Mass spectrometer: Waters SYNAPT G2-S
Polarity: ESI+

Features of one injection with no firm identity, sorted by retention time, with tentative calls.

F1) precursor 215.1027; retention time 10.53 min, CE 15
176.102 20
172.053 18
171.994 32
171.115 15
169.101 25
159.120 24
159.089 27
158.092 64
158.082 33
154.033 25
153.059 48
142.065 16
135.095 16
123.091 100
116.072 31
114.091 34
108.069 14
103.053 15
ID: Best ion formula, uncertain: C9H15N2O4+. This scan alone may not settle the call. Some main peaks are unassigned, so the spectrum may be mixed.

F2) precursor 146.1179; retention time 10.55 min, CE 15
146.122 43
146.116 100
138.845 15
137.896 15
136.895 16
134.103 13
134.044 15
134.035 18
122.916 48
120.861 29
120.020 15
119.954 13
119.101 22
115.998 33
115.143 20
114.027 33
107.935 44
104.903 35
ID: Best ion formula, uncertain: C7H16NO2+. This scan alone may not settle the call. Some main peaks are unassigned, so the spectrum may be mixed.

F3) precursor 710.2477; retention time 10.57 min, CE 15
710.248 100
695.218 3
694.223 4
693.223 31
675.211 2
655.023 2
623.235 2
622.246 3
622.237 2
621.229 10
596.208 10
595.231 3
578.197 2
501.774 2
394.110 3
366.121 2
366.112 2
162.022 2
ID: Precursor loses NH3 to 693.223. Ranked ion formulas (unconfirmed): C37H41N3NaO8S+, score 0.18. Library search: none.

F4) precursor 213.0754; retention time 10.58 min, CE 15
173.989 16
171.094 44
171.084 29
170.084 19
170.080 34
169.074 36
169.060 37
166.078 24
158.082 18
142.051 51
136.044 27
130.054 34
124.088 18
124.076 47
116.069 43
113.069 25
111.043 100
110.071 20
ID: Small ions: 169.060 C7H9N2O3+, 110.071 C5H8N3+. Commonly read as 110.071 (histidine immonium), though other structures fit. Formula: undetermined. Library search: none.

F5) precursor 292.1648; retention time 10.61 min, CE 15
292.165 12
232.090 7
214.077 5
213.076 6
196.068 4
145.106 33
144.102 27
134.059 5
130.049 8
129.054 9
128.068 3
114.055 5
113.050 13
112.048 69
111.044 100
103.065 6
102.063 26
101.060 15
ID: Best ion formula, uncertain: C15H22N3O3+. Confidence 0.51.
Peaks:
292.165: C15H22N3O3+ precursor
144.102: C7H14NO2+
134.059: C8H8NO+
130.049: C5H8NO3+
129.054: C6H9O3+
111.044: C6H7O2+
101.060: C5H9O2+

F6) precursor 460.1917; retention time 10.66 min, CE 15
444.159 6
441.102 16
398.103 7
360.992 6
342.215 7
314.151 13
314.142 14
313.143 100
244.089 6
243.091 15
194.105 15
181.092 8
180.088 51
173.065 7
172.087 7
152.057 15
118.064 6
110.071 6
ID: [M+H]+ of C20H25N7O6; best candidate, uncertain: 5-methyltetrahydrofolic acid, CN1c2c(nc(N)[nH]c2=O)NCC1CNc1ccc(C(=O)NC(CCC(=O)O)C(=O)O)cc1. Confidence 0.58.
Peaks:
314.151: C17H20N3O3+
314.142: C19H16N5+
243.091: C17H11N2+
194.105: C10H14N2O2+•
180.088: C7H10N5O+
172.087: C10H10N3+
152.057: C5H6N5O+
118.064: C8H8N+
110.071: C5H8N3+
Structure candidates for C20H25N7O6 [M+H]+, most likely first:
5-methyltetrahydrofolic acid, CN1c2c(nc(N)[nH]c2=O)NCC1CNc1ccc(C(=O)NC(CCC(=O)O)C(=O)O)cc1: 58%
Nc1nc2c(c(=O)[nH]1)NC(CCNc1ccc(C(=O)NC(CCC(=O)O)C(=O)O)cc1)CN2: 11%
none of these: 31%

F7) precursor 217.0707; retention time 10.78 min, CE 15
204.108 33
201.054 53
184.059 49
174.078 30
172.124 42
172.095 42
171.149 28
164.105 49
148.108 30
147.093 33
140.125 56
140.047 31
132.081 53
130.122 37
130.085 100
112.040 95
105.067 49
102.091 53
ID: Small ions: 112.040 C5H6NO2+. Formula: undetermined. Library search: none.

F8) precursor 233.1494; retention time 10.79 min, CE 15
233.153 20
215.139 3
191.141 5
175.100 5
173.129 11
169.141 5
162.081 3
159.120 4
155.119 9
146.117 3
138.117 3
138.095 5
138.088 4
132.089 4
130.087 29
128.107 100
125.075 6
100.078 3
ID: C10H21N2O4+; most likely C10H20N2O4 as [M+H]+. No structure assigned. Confidence 0.73.
Peaks:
155.119: C8H15N2O+
130.087: C6H12NO2+
128.107: C7H14NO+
